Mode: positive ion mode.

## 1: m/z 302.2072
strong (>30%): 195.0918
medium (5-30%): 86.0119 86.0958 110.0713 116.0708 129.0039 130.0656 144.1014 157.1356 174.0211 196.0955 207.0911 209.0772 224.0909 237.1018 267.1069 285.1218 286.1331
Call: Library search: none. Formula: undetermined. Small ions: 116.0708 C5H10NO2+, 86.0958 C5H12N+. RT = 2.2 min

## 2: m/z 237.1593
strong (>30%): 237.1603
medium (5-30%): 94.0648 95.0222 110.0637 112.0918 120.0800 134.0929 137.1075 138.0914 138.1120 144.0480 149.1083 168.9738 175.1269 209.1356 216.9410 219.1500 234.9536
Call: Ion formula probably C13H21N2O2+. RT = 2.3 min

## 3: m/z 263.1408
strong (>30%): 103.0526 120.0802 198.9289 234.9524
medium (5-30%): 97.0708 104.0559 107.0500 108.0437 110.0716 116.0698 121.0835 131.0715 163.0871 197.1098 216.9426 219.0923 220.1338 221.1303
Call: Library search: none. Formula: undetermined. Losses from the precursor: C2H2O to 221.1303, HNCO to 220.1338. Small ions: 116.0698 C5H10NO2+. RT = 2.4 min

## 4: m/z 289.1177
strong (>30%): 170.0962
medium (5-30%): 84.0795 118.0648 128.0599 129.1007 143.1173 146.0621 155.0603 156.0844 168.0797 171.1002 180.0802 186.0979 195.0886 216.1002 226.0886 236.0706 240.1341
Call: Likely formula C15H16N2O4 ([M+H]+, ion C15H17N2O4+). (p = 0.77). RT = 2.5 min.
Peak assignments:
118.0648 C8H8N+
155.0603 C10H7N2+
168.0797 C12H10N+
170.0962 C12H12N+
180.0802 C13H10N+
236.0706 C15H10NO2+ (loss of 2 H2O + NH3)
Ranked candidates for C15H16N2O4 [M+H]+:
O=C(O)CCC1NC(C(=O)O)Cc2c1[nH]c1ccccc21: 15%
O=C(O)CCC1(C(=O)O)NCCc2c1[nH]c1ccccc21: 13%
none of these: 72%

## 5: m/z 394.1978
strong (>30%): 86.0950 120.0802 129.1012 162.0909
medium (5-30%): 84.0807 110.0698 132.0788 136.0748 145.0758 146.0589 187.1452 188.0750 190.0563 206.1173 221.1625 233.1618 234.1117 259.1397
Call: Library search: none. Formula: undetermined. Small ions: 145.0758 C9H9N2+, 120.0802 C8H10N+, 84.0807 C5H10N+. Commonly read as 120.0802 (phenylalanine immonium), 84.0807 (lysine or pipecolate immonium), though other structures fit. RT = 2.5 min

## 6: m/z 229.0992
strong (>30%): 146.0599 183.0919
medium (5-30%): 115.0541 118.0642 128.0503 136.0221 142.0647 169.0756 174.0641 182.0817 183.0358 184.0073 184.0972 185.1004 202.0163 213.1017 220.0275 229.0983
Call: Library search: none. Formula: undetermined. Small ions: 115.0541 C9H7+. RT = 2.5 min

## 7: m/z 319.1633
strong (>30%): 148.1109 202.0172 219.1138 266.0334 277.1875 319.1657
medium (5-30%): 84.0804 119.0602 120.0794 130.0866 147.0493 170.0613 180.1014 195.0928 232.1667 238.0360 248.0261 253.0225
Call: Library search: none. Formula: undetermined. Small ions: 130.0866 C6H12NO2+, 119.0602 C7H7N2+, 84.0804 C5H10N+. Commonly read as 84.0804 (lysine or pipecolate immonium), though other structures fit. RT = 2.5 min

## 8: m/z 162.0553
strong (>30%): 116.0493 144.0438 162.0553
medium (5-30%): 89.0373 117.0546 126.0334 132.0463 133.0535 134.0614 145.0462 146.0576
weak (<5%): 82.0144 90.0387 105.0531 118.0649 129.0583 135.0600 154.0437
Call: Likely formula C9H7NO2 ([M+H]+, ion C9H8NO2+). A better scan would help confirm this. (p = 0.89). RT = 2.5 min.
Peak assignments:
116.0493 C8H6N+ (loss of CH2O2)
118.0649 C8H8N+ (loss of CO2)
144.0438 C9H6NO+ (loss of H2O)
162.0553 precursor
Ranked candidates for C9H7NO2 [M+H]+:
2,8-Quinolinediol, O=c1ccc2cccc(O)c2[nH]1: 9%
Quinoline-4,8-diol, Oc1ccnc2c(O)cccc12: 3%
quinoline-2,6-diol, Oc1ccc2nc(O)ccc2c1: 3%
none of these: 85%

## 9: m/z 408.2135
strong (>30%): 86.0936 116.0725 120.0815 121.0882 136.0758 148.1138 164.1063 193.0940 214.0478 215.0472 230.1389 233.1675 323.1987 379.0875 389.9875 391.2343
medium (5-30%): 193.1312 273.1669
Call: The ion is C20H30N3O6+. A better scan would help confirm this. RT = 2.6 min

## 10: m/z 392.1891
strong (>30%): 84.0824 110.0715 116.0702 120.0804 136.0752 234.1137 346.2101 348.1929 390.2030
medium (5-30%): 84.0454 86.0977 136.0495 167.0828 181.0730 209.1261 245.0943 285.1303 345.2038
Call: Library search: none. Formula: undetermined. Small ions: 120.0804 C8H10N+, 116.0702 C5H10NO2+. Commonly read as 120.0804 (phenylalanine immonium), though other structures fit. RT = 2.6 min

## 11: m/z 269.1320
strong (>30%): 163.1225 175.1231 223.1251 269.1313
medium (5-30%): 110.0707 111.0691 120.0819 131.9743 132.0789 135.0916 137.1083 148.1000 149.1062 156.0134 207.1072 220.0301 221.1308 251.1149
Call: Ion formula probably C13H21N2O2S+. RT = 2.6 min

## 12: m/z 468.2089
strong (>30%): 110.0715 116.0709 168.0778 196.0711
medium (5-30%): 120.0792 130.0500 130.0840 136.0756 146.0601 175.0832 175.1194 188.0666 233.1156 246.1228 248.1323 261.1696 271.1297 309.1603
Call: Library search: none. Formula: undetermined. Small ions: 136.0756 C8H10NO+, 130.0500 C5H8NO3+, 116.0709 C5H10NO2+. Commonly read as 136.0756 (tyrosine immonium), though other structures fit. RT = 2.7 min

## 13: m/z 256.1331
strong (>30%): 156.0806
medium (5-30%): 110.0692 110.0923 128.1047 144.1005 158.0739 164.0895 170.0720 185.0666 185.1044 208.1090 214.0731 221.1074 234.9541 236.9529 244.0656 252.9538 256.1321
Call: Ion formula probably C16H18NO2+. RT = 2.7 min

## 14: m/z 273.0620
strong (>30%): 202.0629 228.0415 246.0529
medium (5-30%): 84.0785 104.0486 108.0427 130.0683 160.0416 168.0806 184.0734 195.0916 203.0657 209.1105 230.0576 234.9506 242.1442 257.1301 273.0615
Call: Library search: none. Formula: undetermined. Small ions: 104.0486 C7H6N+. RT = 2.7 min

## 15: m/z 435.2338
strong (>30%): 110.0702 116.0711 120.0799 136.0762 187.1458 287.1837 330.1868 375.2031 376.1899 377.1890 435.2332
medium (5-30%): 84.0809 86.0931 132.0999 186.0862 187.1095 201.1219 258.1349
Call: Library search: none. Formula: undetermined. Small ions: 136.0762 C8H10NO+, 120.0799 C8H10N+, 116.0711 C5H10NO2+, 84.0809 C5H10N+. Commonly read as 136.0762 (tyrosine immonium), 120.0799 (phenylalanine immonium), 84.0809 (lysine or pipecolate immonium), though other structures fit. RT = 2.8 min

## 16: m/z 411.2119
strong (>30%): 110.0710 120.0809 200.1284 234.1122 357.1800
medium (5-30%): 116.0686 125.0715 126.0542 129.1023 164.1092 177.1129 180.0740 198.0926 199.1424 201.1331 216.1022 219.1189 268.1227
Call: Ion formula probably C20H31N2O7+. A better scan would help confirm this. RT = 2.9 min

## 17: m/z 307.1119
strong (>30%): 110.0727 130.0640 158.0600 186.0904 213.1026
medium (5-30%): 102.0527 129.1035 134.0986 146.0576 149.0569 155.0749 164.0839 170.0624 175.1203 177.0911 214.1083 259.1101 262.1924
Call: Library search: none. Formula: undetermined. RT = 2.9 min

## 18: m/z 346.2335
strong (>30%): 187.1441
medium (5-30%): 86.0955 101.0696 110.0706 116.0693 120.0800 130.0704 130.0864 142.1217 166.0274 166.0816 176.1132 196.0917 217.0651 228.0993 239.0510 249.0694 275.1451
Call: Ion formula probably C16H32N3O5+. A better scan would help confirm this. (p = 0.78). RT = 3.1 min.
Peak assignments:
86.0955 C5H12N+
110.0706 C5H8N3+
120.0800 C8H10N+
130.0864 C6H12NO2+
142.1217 C8H16NO+
166.0816 C4H12N3O4+
187.1441 C9H19N2O2+
196.0917 C5H14N3O5+
228.0993 C11H16O5+•
Ranked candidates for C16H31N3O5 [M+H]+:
Thr-Leu-Ile, CCC(C)C(NC(=O)C(CC(C)C)NC(=O)C(N)C(C)O)C(=O)O: 15%
Thr-Leu-Leu, CC(C)CC(NC(=O)C(CC(C)C)NC(=O)C(N)C(C)O)C(=O)O: 9%
Thr-Ile-Ile, CCC(C)C(NC(=O)C(NC(=O)C(N)C(C)O)C(C)CC)C(=O)O: 8%
Thr-Ile-Leu, CCC(C)C(NC(=O)C(N)C(C)O)C(=O)NC(CC(C)C)C(=O)O: 6%
none of these: 62%

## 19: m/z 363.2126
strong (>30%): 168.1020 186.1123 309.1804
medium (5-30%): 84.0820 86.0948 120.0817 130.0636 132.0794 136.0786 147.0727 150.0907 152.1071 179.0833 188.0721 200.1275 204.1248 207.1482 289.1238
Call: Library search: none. Formula: undetermined. Losses from the precursor: 3 H2O to 309.1804. Small ions: 152.1071 C9H14NO+. RT = 3.1 min

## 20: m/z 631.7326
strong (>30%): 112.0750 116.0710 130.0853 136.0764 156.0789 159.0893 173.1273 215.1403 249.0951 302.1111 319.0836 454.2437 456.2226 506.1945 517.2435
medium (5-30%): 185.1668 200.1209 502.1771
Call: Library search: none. Formula: undetermined. Small ions: 116.0710 C5H10NO2+. RT = 3.1 min

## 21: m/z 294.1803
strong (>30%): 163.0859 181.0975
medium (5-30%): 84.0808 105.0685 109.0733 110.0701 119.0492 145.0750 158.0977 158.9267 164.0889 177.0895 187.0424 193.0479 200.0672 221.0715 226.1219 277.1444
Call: Likely formula C15H23N3O3 ([M+H]+, ion C15H24N3O3+). A better scan would help confirm this. (p = 0.74). RT = 3.1 min.
Peak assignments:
84.0808 C5H10N+
119.0492 C8H7O+
145.0750 C9H9N2+
163.0859 C9H11N2O+
177.0895 C9H11N3O+•
181.0975 C9H13N2O2+

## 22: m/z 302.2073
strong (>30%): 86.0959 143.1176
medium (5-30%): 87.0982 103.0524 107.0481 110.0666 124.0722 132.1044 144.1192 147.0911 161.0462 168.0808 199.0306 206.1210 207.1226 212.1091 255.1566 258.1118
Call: Ion formula probably C14H28N3O4+. A better scan would help confirm this. (p = 0.79). RT = 3.1 min.
Peak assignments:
86.0959 C5H12N+
143.1176 C7H15N2O+
147.0911 C9H11N2+
Ranked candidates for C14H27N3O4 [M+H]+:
Gly-Leu-Ile, CCC(C)C(NC(=O)C(CC(C)C)NC(=O)CN)C(=O)O: 11%
Gly-Ile-Ile, CCC(C)C(NC(=O)C(NC(=O)CN)C(C)CC)C(=O)O: 10%
Val-Ala-Ile, CCC(C)C(NC(=O)C(C)NC(=O)C(N)C(C)C)C(=O)O: 9%
Gly-Ile-Leu, CCC(C)C(NC(=O)CN)C(=O)NC(CC(C)C)C(=O)O: 6%
Ala-Val-Ile, CCC(C)C(NC(=O)C(NC(=O)C(C)N)C(C)C)C(=O)O: 4%
none of these: 60%

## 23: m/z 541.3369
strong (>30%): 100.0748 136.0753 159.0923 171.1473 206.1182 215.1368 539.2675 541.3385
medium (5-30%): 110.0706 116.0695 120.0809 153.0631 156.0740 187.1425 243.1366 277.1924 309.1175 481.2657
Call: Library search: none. Formula: undetermined. Small ions: 120.0809 C8H10N+, 110.0706 C5H8N3+. Commonly read as 120.0809 (phenylalanine immonium), 110.0706 (histidine immonium), though other structures fit. RT = 3.2 min

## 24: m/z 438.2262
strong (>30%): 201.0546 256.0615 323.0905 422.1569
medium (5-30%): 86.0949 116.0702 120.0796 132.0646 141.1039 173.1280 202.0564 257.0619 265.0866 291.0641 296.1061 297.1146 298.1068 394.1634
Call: Ion formula probably C26H32NO5+. A better scan would help confirm this. (p = 0.80). RT = 3.3 min.
Peak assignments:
116.0702 C5H10NO2+
132.0646 C5H10NO3+
201.0546 C12H9O3+
265.0866 C17H13O3+
298.1068 C17H16NO4+
323.0905 C19H15O5+
394.1634 C23H24NO5+ (loss of C3H8)

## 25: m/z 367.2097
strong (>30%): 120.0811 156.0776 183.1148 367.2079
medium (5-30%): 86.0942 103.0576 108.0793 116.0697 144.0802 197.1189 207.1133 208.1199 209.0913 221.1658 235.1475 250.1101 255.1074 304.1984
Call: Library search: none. Formula: undetermined. Small ions: 144.0802 C10H10N+, 120.0811 C8H10N+, 116.0697 C5H10NO2+. Commonly read as 120.0811 (phenylalanine immonium), though other structures fit. RT = 3.3 min

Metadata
Species: Mus musculus
Mass spectrometer: maXis
Material: feces
Method: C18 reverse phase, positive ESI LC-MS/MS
Treatment stage: Treatment
Time: day of treatment: d2
Treatment: HMO in drinking water
Keywords: Metabolomics
